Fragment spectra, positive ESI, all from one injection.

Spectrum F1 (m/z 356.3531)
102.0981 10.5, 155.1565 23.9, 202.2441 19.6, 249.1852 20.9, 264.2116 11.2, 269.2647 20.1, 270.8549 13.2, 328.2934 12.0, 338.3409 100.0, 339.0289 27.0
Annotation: Composition C22H46NO2+; not identified further. Much of the strong signal is not assigned to this ion. Retention 332 s.

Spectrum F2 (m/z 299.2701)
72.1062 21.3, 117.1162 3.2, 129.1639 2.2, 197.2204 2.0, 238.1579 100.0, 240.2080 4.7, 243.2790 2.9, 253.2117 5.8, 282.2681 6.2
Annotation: Composition C17H35N2O2+; not identified further. A better scan would help confirm this. Much of the strong signal is not assigned to this ion. Retention 333 s.

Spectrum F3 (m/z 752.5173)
121.0648 24.8 "C8H9O+", 131.0700 6.8 "C6H11O3+", 133.0861 100.0 "C6H13O3+", 147.0808 16.5 "C10H11O+", 149.0953 7.7, 165.0920 19.4 "C10H13O2+", 177.1128 27.6 "C8H17O4+", 233.1904 59.2 "C16H25O+", 247.2039 7.1, 277.2165 78.7 "C18H29O2+"
Annotation: Tentatively CC(C)(C)CC(C)(C)c1ccc(OCCOCCOCCOCCOCCOCCOCCOCCOCCOCCOCCOCCO)cc1 or a related isomer (C38H70O13, [M+NH4]+). Confidence 0.51. Retention 339 s.
Chance of each structure for C38H70O13 [M+NH4]+: 0.42 CC(C)(C)CC(C)(C)c1ccc(OCCOCCOCCOCCOCCOCCOCCOCCOCCOCCOCCOCCO)cc1; 0.17 CCCCCCCCc1ccc(OCCOCCOCCOCCOCCOCCOCCOCCOCCOCCOCCOCCO)cc1; 0.41 none of these

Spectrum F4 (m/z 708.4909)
121.0648 18.3 "C8H9O+", 131.0700 11.5 "C6H11O3+", 133.0861 100.0 "C6H13O3+", 147.0798 17.9, 165.0916 26.0 "C10H13O2+", 177.1126 30.7 "C8H17O4+", 191.1077 9.7 "C12H15O2+", 209.1172 12.5 "C12H17O3+", 233.1900 52.2 "C16H25O+", 277.2167 86.5 "C18H29O2+"
Annotation: Ion C36H70NO12+, likely [M+NH4]+ of C36H66O12; structure open. Confidence 0.88. Retention 341 s.
Chance of each structure for C36H66O12 [M+NH4]+: 0.44 Octoxynol-11, CC(C)(C)CC(C)(C)c1ccc(OCCOCCOCCOCCOCCOCCOCCOCCOCCOCCOCCO)cc1; 0.20 CCCCCCCCc1ccc(OCCOCCOCCOCCOCCOCCOCCOCCOCCOCCOCCO)cc1; 0.36 none of these

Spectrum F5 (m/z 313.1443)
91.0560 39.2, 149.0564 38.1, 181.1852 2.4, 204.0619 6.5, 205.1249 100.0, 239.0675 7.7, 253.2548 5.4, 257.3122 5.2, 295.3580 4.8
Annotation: Composition C19H21O4+; not identified further. A better scan would help confirm this. Much of the strong signal is not assigned to this ion. Retention 345 s.

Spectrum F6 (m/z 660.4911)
117.0911 14.6 "C6H13O2+", 131.0713 6.2 "C6H11O3+", 133.0862 100.0 "C6H13O3+", 135.1023 4.4 "C6H15O3+", 177.1125 31.7 "C8H17O4+", 221.1418 6.2, 229.2180 5.4, 575.2550 4.1, 587.9181 4.3, 589.5168 3.9
Annotation: Tentatively CCCCCCCCCCOCCOCCOCCOCCOCCOCCOCCOCCOCCOCCOCCO or a related isomer (C32H66O12, [M+NH4]+). Likely class: Organooxygen compounds. Confidence 0.63. Retention 347 s.
Chance of each structure for C32H66O12 [M+NH4]+: 0.63 CCCCCCCCCCOCCOCCOCCOCCOCCOCCOCCOCCOCCOCCOCCO; 0.03 CC(C)CCCCCCCOCCOCCOCCOCCOCCOCCOCCOCCOCCOCCOCCO; 0.34 none of these

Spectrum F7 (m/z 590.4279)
121.0648 22.9 "C8H9O+", 131.0709 7.3 "C6H11O3+", 133.0862 100.0, 165.0913 28.0 "C10H13O2+", 177.1124 25.1, 191.1075 6.6 "C12H15O2+", 209.1179 16.1 "C12H17O3+", 247.2063 38.2 "C17H27O+", 291.2328 62.1 "C19H31O2+", 371.1632 6.2
Annotation: Tentatively CCCCCCCCCc1ccc(OCCOCCOCCOCCOCCOCCOCCOCCO)cc1 or a related isomer (C31H56O9, [M+NH4]+). Confidence 0.52. Retention 347 s.
Chance of each structure for C31H56O9 [M+NH4]+: 0.29 CCCCCCCCCc1ccc(OCCOCCOCCOCCOCCOCCOCCOCCO)cc1; 0.04 CCC(C)CCC(CC)c1ccc(OCCOCCOCCOCCOCCOCCOCCOCCO)cc1; 0.04 CCCCCCC(C)(C)c1ccc(OCCOCCOCCOCCOCCOCCOCCOCCO)cc1; 0.03 CCCCC(CCCC)c1ccc(OCCOCCOCCOCCOCCOCCOCCOCCO)cc1; 0.60 none of these

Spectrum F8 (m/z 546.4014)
121.0648 24.7 "C8H9O+", 133.0863 100.0, 147.0815 9.4 "C10H11O+", 165.0915 38.7 "C10H13O2+", 177.1125 21.0, 209.1179 16.4 "C12H17O3+", 247.2059 31.6 "C17H27O+", 291.2327 65.9 "C19H31O2+", 403.2339 13.3 "C20H35O8+", 529.3815 7.5
Annotation: Tentatively CCCCCCCCCc1ccc(OCCOCCOCCOCCOCCOCCOCCO)cc1 or a related isomer (C29H52O8, [M+NH4]+). Confidence 0.51. Retention 348 s.
Chance of each structure for C29H52O8 [M+NH4]+: 0.21 CCCCCCCCCc1ccc(OCCOCCOCCOCCOCCOCCOCCO)cc1; 0.17 CCCCCCC(C)(C)c1ccc(OCCOCCOCCOCCOCCOCCOCCO)cc1; 0.62 none of these

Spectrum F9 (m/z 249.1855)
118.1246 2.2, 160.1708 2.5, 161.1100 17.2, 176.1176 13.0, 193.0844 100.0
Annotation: Composition C16H25O2+; not identified further. A better scan would help confirm this. Much of the strong signal is not assigned to this ion. Retention 352 s.

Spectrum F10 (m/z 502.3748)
92.9268 5.4, 121.0651 36.9 "C8H9O+", 133.0863 100.0, 147.0807 12.7 "C10H11O+", 165.0914 58.3 "C10H13O2+", 177.1125 19.0, 209.1182 31.5 "C12H17O3+", 247.2063 35.0 "C17H27O+", 291.2329 62.5, 359.2056 33.5
Annotation: Tentatively CCCCCCCCCc1ccc(OCCOCCOCCOCCOCCOCCO)cc1 or a related isomer (C27H48O7, [M+NH4]+). Likely class: Benzene and substituted derivatives. Confidence 0.51. Retention 353 s.
Chance of each structure for C27H48O7 [M+NH4]+: 0.37 CCCCCCCCCc1ccc(OCCOCCOCCOCCOCCOCCO)cc1; 0.29 CCCCCCC(C)(C)c1ccc(OCCOCCOCCOCCOCCOCCO)cc1; 0.04 CCC(C)CCC(CC)c1ccc(OCCOCCOCCOCCOCCOCCO)cc1; 0.30 none of these

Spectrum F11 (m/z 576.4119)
121.0650 18.0 "C8H9O+", 133.0863 100.0 "C6H13O3+", 147.0807 10.4 "C10H11O+", 165.0915 33.7 "C10H13O2+", 177.1126 25.6 "C8H17O4+", 209.1176 16.9 "C12H17O3+", 233.1905 35.2 "C16H25O+", 277.2168 79.5 "C18H29O2+", 321.2433 9.4, 447.2616 13.2
Annotation: Tentatively Anapoe-X-114, CC(C)(C)CC(C)(C)c1ccc(OCCOCCOCCOCCOCCOCCOCCOCCO)cc1 (C30H54O9, [M+NH4]+). Likely class: Benzene and substituted derivatives. Confidence 0.61. Retention 355 s.
Chance of each structure for C30H54O9 [M+NH4]+: 0.61 Anapoe-X-114, CC(C)(C)CC(C)(C)c1ccc(OCCOCCOCCOCCOCCOCCOCCOCCO)cc1; 0.39 none of these

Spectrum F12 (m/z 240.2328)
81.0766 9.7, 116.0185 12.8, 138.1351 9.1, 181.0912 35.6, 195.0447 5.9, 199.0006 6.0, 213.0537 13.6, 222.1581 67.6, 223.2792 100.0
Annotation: Best ion formula, uncertain: C15H30NO+. A better scan would help confirm this. Much of the strong signal is not assigned to this ion. Retention 357 s.

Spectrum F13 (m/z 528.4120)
99.1167 4.2 "C7H15+", 117.0911 8.7 "C6H13O2+", 133.0862 100.0 "C6H13O3+", 141.1640 6.6 "C10H21+", 177.1125 31.3 "C8H17O4+", 221.1387 4.7 "C10H21O5+", 229.2164 9.1 "C14H29O2+", 273.2406 3.9, 371.1635 15.3, 371.2265 4.1
Annotation: Tentatively CCCCCCCCCCOCCOCCOCCOCCOCCOCCOCCOCCO or a related isomer (C26H54O9, [M+NH4]+). Likely class: Organooxygen compounds. Confidence 0.53. Retention 360 s.
Chance of each structure for C26H54O9 [M+NH4]+: 0.53 CCCCCCCCCCOCCOCCOCCOCCOCCOCCOCCOCCO; 0.04 CC(C)CCCCCCCOCCOCCOCCOCCOCCOCCOCCOCCO; 0.43 none of these

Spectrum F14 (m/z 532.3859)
121.0650 26.2 "C8H9O+", 133.0862 100.0, 165.0914 46.3 "C10H13O2+", 177.1125 30.1, 209.1177 21.8 "C12H17O3+", 233.1905 36.7 "C16H25O+ (piece *CCOc1ccc(C(C)(C)CC(C)(C)C)cc1)", 277.2167 74.0 "C18H29O2+ (piece *CCOCCOc1ccc(C(C)(C)CC(C)(C)C)cc1)", 321.2429 10.9, 403.2325 29.9 "C20H35O8+ (piece *c1ccc(OCCOCCOCCOCCOCCOCCOCCO)cc1)", 515.3589 10.1 "C28H51O8+ (NH3 lost)"
Annotation: Likely CC(C)(C)CC(C)(C)c1ccc(OCCOCCOCCOCCOCCOCCOCCO)cc1 (C28H50O8, [M+NH4]+). Likely class: Benzene and substituted derivatives. Confidence 0.72. Retention 362 s.
Chance of each structure for C28H50O8 [M+NH4]+: 0.72 CC(C)(C)CC(C)(C)c1ccc(OCCOCCOCCOCCOCCOCCOCCO)cc1; 0.28 none of these

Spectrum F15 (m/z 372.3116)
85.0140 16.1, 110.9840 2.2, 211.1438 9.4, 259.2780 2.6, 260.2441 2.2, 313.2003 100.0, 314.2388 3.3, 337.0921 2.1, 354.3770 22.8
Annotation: Composition C21H42NO4+; not identified further. A better scan would help confirm this. Much of the strong signal is not assigned to this ion. Retention 363 s.

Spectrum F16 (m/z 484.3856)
117.0915 5.6 "C6H13O2+", 133.0863 100.0 "C6H13O3+", 141.1642 7.4 "C10H21+", 177.1126 35.6 "C8H17O4+", 221.1393 5.8 "C10H21O5+", 229.2168 15.2 "C14H29O2+", 273.2426 8.4, 283.1756 6.2 "C12H27O7+", 327.2027 19.2 "C14H31O8+", 467.3594 21.3 "C24H51O8+ (NH3 lost)"
Annotation: Tentatively CCCCCCCCCCOCCOCCOCCOCCOCCOCCOCCO or a related isomer (C24H50O8, [M+NH4]+). Likely class: Organooxygen compounds. Confidence 0.56. Retention 364 s.
Chance of each structure for C24H50O8 [M+NH4]+: 0.56 CCCCCCCCCCOCCOCCOCCOCCOCCOCCOCCO; 0.04 CC(C)CCCCCCCOCCOCCOCCOCCOCCOCCOCCO; 0.40 none of these

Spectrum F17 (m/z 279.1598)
92.8766 10.6, 100.0124 10.8, 104.9931 10.9, 139.0088 10.1, 140.0731 10.7, 149.0235 100.0 "C8H5O3+", 156.8773 11.9, 174.8586 10.3, 179.8697 11.7, 189.1190 11.9
Annotation: Ion C16H23O4+, likely [M+H]+ of C16H22O4; structure open. Likely class: Benzene and substituted derivatives. Confidence 0.75. Retention 365 s.
Chance of each structure for C16H22O4 [M+H]+: 0.10 Octyl hydrogen phthalate, CCCCCCCCOC(=O)c1ccccc1C(=O)O; 0.05 Diisobutyl phthalate, CC(C)COC(=O)c1ccccc1C(=O)OCC(C)C; 0.04 Dibutyl phthalate, CCCCOC(=O)c1ccccc1C(=O)OCCCC; 0.81 none of these

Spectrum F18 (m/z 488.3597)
121.0651 42.0 "C8H9O+", 133.0863 100.0, 165.0914 64.3 "C10H13O2+", 177.1128 30.3, 209.1184 24.9 "C12H17O3+", 233.1907 34.8 "C16H25O+ (piece *CCOc1ccc(C(C)(C)CC(C)(C)C)cc1)", 271.1549 11.7 "C14H23O5+", 277.2170 75.1, 359.2075 83.9 "C18H31O7+ (piece *c1ccc(OCCOCCOCCOCCOCCOCCO)cc1)", 471.3327 14.4 "C26H47O7+ (NH3 lost)"
Annotation: Likely CC(C)(C)CC(C)(C)c1ccc(OCCOCCOCCOCCOCCOCCO)cc1 (C26H46O7, [M+NH4]+). Likely class: Benzene and substituted derivatives. Confidence 0.73. Retention 368 s.
Chance of each structure for C26H46O7 [M+NH4]+: 0.73 CC(C)(C)CC(C)(C)c1ccc(OCCOCCOCCOCCOCCOCCO)cc1; 0.27 none of these

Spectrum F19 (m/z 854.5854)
121.0658 12.3 "C8H9O+", 131.0713 11.1 "C6H11O3+", 133.0862 100.0 "C6H13O3+", 147.0802 14.7 "C10H11O+", 165.0910 16.8 "C10H13O2+", 177.1126 16.8 "C8H17O4+", 209.1184 6.5 "C12H17O3+", 247.2057 64.6 "C17H27O+", 273.2243 6.9, 291.2324 65.5 "C19H31O2+"
Annotation: Tentatively CCCCCCCCCc1ccc(OCCOCCOCCOCCOCCOCCOCCOCCOCCOCCOCCOCCOCCOCCO)cc1 or a related isomer (C43H80O15, [M+NH4]+). Confidence 0.51. Retention 378 s.
Chance of each structure for C43H80O15 [M+NH4]+: 0.23 CCCCCCCCCc1ccc(OCCOCCOCCOCCOCCOCCOCCOCCOCCOCCOCCOCCOCCOCCO)cc1; 0.04 CCC(C)CCC(CC)c1ccc(OCCOCCOCCOCCOCCOCCOCCOCCOCCOCCOCCOCCOCCOCCO)cc1; 0.03 CCCCCCC(C)(C)c1ccc(OCCOCCOCCOCCOCCOCCOCCOCCOCCOCCOCCOCCOCCOCCO)cc1; 0.70 none of these

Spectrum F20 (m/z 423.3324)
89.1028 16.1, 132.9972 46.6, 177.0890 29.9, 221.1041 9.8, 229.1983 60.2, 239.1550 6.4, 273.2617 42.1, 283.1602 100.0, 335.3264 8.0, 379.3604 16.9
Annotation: Best ion formula, uncertain: C22H47O7+. A better scan would help confirm this. Much of the strong signal is not assigned to this ion. Retention 378 s.

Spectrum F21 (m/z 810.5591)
121.0648 19.2 "C8H9O+", 131.0713 7.9 "C6H11O3+", 133.0862 100.0 "C6H13O3+", 147.0815 10.1 "C10H11O+", 149.0974 8.2 "C10H13O+", 165.0913 10.7 "C10H13O2+", 175.0981 7.1, 177.1130 20.1 "C8H17O4+", 247.2062 52.3 "C17H27O+", 291.2331 51.1 "C19H31O2+"
Annotation: Tentatively CCCCCCCCCc1ccc(OCCOCCOCCOCCOCCOCCOCCOCCOCCOCCOCCOCCOCCO)cc1 or a related isomer (C41H76O14, [M+NH4]+). Likely class: Phenol ethers. Confidence 0.52. Retention 379 s.
Chance of each structure for C41H76O14 [M+NH4]+: 0.38 CCCCCCCCCc1ccc(OCCOCCOCCOCCOCCOCCOCCOCCOCCOCCOCCOCCOCCO)cc1; 0.06 CCC(C)CCC(CC)c1ccc(OCCOCCOCCOCCOCCOCCOCCOCCOCCOCCOCCOCCOCCO)cc1; 0.05 CCCCCCC(C)(C)c1ccc(OCCOCCOCCOCCOCCOCCOCCOCCOCCOCCOCCOCCOCCO)cc1; 0.04 CCCCCC(C)(CC)c1ccc(OCCOCCOCCOCCOCCOCCOCCOCCOCCOCCOCCOCCOCCO)cc1; 0.47 none of these

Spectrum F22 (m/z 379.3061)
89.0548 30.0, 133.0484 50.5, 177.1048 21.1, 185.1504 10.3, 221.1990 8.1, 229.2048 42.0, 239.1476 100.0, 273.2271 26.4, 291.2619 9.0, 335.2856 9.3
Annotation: Composition C20H43O6+; not identified further. A better scan would help confirm this. Retention 381 s.

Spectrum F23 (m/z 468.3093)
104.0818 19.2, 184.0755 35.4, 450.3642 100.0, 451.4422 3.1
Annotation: Composition C22H47NO7P+; not identified further. Much of the strong signal is not assigned to this ion. Retention 381 s.

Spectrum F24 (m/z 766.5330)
121.0651 15.2 "C8H9O+", 131.0698 11.8 "C6H11O3+", 133.0862 100.0 "C6H13O3+", 147.0809 12.9 "C10H11O+", 165.0916 16.0 "C10H13O2+", 175.0966 8.2 "C8H15O4+", 177.1125 25.4 "C8H17O4+", 247.2063 51.5 "C17H27O+", 273.2226 6.2 "C19H29O+", 291.2325 69.5 "C19H31O2+"
Annotation: Tentatively CCCCCCCCCc1ccc(OCCOCCOCCOCCOCCOCCOCCOCCOCCOCCOCCOCCO)cc1 or a related isomer (C39H72O13, [M+NH4]+). Likely class: Phenol ethers. Confidence 0.53. Retention 382 s.
Chance of each structure for C39H72O13 [M+NH4]+: 0.36 CCCCCCCCCc1ccc(OCCOCCOCCOCCOCCOCCOCCOCCOCCOCCOCCOCCO)cc1; 0.04 CCC(C)CCC(CC)c1ccc(OCCOCCOCCOCCOCCOCCOCCOCCOCCOCCOCCOCCO)cc1; 0.03 CCCCCCC(C)(C)c1ccc(OCCOCCOCCOCCOCCOCCOCCOCCOCCOCCOCCOCCO)cc1; 0.57 none of these

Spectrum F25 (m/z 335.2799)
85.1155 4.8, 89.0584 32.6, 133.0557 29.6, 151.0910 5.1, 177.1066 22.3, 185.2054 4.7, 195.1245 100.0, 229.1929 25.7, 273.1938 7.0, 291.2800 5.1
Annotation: Composition C18H39O5+; not identified further. A better scan would help confirm this. Retention 386 s.

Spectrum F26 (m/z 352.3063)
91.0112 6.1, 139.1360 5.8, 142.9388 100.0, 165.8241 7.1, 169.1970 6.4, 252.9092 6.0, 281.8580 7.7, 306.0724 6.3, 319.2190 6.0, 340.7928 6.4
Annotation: Composition C18H42NO5+; not identified further. This ion alone may not settle the call. Retention 387 s.

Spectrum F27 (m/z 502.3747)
121.0652 43.8 "C8H9O+", 133.0863 100.0, 165.0915 58.8 "C10H13O2+", 177.1127 23.5, 209.1174 29.1 "C12H17O3+", 247.2063 28.5 "C17H27O+", 271.1559 7.3, 291.2328 63.0, 315.1826 10.3, 359.2076 39.6 "C18H31O7+"
Annotation: Tentatively CCCCCCCCCc1ccc(OCCOCCOCCOCCOCCOCCO)cc1 or a related isomer (C27H48O7, [M+NH4]+). Likely class: Benzene and substituted derivatives. Confidence 0.51. Retention 389 s.
Chance of each structure for C27H48O7 [M+NH4]+: 0.37 CCCCCCCCCc1ccc(OCCOCCOCCOCCOCCOCCO)cc1; 0.29 CCCCCCC(C)(C)c1ccc(OCCOCCOCCOCCOCCOCCO)cc1; 0.04 CCC(C)CCC(CC)c1ccc(OCCOCCOCCOCCOCCOCCO)cc1; 0.30 none of these

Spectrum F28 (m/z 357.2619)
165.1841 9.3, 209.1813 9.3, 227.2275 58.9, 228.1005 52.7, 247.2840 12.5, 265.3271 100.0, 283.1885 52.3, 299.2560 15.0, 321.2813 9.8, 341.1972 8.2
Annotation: Composition C18H38NaO5+; not identified further. This ion alone may not settle the call. Much of the strong signal is not assigned to this ion. Retention 391 s.

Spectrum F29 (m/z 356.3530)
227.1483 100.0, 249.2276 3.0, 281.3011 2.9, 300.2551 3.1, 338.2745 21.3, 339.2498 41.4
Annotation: Composition C22H46NO2+; not identified further. Much of the strong signal is not assigned to this ion. Retention 392 s.

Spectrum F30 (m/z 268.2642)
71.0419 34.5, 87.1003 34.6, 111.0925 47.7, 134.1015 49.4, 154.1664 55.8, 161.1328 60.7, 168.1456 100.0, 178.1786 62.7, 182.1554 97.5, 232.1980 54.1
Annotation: Best ion formula, uncertain: C17H34NO+. A better scan would help confirm this. Much of the strong signal is not assigned to this ion. Retention 393 s.

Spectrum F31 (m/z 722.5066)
121.0651 16.0 "C8H9O+", 133.0863 100.0 "C6H13O3+", 147.0811 9.7 "C10H11O+", 149.0957 7.5 "C10H13O+", 165.0912 14.6 "C10H13O2+", 177.1125 24.1 "C8H17O4+", 209.1178 8.6 "C12H17O3+", 247.2061 53.6 "C17H27O+", 273.2223 7.9 "C19H29O+", 291.2327 60.4 "C19H31O2+"
Annotation: Tentatively CCCCCCCCCc1ccc(OCCOCCOCCOCCOCCOCCOCCOCCOCCOCCOCCO)cc1 or a related isomer (C37H68O12, [M+NH4]+). Likely class: Phenol ethers. Confidence 0.53. Retention 393 s.
Chance of each structure for C37H68O12 [M+NH4]+: 0.39 CCCCCCCCCc1ccc(OCCOCCOCCOCCOCCOCCOCCOCCOCCOCCOCCO)cc1; 0.05 CCCCCCC(C)(C)c1ccc(OCCOCCOCCOCCOCCOCCOCCOCCOCCOCCOCCO)cc1; 0.05 CCC(C)CCC(CC)c1ccc(OCCOCCOCCOCCOCCOCCOCCOCCOCCOCCOCCO)cc1; 0.04 CCCCCC(C)(CC)c1ccc(OCCOCCOCCOCCOCCOCCOCCOCCOCCOCCOCCO)cc1; 0.47 none of these

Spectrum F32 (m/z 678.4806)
121.0651 13.7 "C8H9O+", 131.0706 8.0 "C6H11O3+", 133.0863 100.0 "C6H13O3+", 147.0809 9.1 "C10H11O+", 165.0915 22.2 "C10H13O2+", 177.1126 29.0 "C8H17O4+", 209.1179 9.4 "C12H17O3+", 247.2063 46.6 "C17H27O+", 273.2217 7.7 "C19H29O+", 291.2326 70.8 "C19H31O2+"
Annotation: Tentatively CCCCCCCCCc1ccc(OCCOCCOCCOCCOCCOCCOCCOCCOCCOCCO)cc1 or a related isomer (C35H64O11, [M+NH4]+). Likely class: Phenol ethers. Confidence 0.53. Retention 395 s.
Chance of each structure for C35H64O11 [M+NH4]+: 0.34 CCCCCCCCCc1ccc(OCCOCCOCCOCCOCCOCCOCCOCCOCCOCCO)cc1; 0.06 CC(C)CC(C)CC(C)c1ccc(OCCOCCOCCOCCOCCOCCOCCOCCOCCOCCO)cc1; 0.06 CCC(C)CCC(CC)c1ccc(OCCOCCOCCOCCOCCOCCOCCOCCOCCOCCO)cc1; 0.04 CCCCCCC(C)(C)c1ccc(OCCOCCOCCOCCOCCOCCOCCOCCOCCOCCO)cc1; 0.03 CC(C)CCCCCCc1ccc(OCCOCCOCCOCCOCCOCCOCCOCCOCCOCCO)cc1; 0.47 none of these

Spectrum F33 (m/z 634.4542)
121.0650 18.2 "C8H9O+", 131.0707 7.0 "C6H11O3+", 133.0862 100.0 "C6H13O3+", 147.0809 10.5 "C10H11O+", 165.0913 22.0 "C10H13O2+", 177.1127 22.2 "C8H17O4+", 209.1177 9.1 "C12H17O3+", 247.2062 41.2 "C17H27O+", 273.2224 7.4 "C19H29O+", 291.2325 72.0 "C19H31O2+"
Annotation: Tentatively Nonoxynol-9, CCCCCCCCCc1ccc(OCCOCCOCCOCCOCCOCCOCCOCCOCCO)cc1 (C33H60O10, [M+NH4]+). Likely class: Phenol ethers. Confidence 0.52. Retention 396 s.
Chance of each structure for C33H60O10 [M+NH4]+: 0.52 Nonoxynol-9, CCCCCCCCCc1ccc(OCCOCCOCCOCCOCCOCCOCCOCCOCCO)cc1; 0.07 CCC(C)CCC(CC)c1ccc(OCCOCCOCCOCCOCCOCCOCCOCCOCCO)cc1; 0.06 CCC(C)CC(C)(CC)c1ccc(OCCOCCOCCOCCOCCOCCOCCOCCOCCO)cc1; 0.05 CCCCCCC(C)(C)c1ccc(OCCOCCOCCOCCOCCOCCOCCOCCOCCO)cc1; 0.30 none of these

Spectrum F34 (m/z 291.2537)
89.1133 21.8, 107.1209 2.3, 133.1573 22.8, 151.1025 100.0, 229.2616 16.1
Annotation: Best ion formula, uncertain: C16H35O4+. A better scan would help confirm this. Much of the strong signal is not assigned to this ion. Retention 399 s.

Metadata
Organism or sample type: Homo sapiens
Instrument: LTQ Orbitrap Velos
Sample metadata: treatment: viral protein NSP10 plasmid; time: 48 h; material: cells; strain: HEK293T
Project: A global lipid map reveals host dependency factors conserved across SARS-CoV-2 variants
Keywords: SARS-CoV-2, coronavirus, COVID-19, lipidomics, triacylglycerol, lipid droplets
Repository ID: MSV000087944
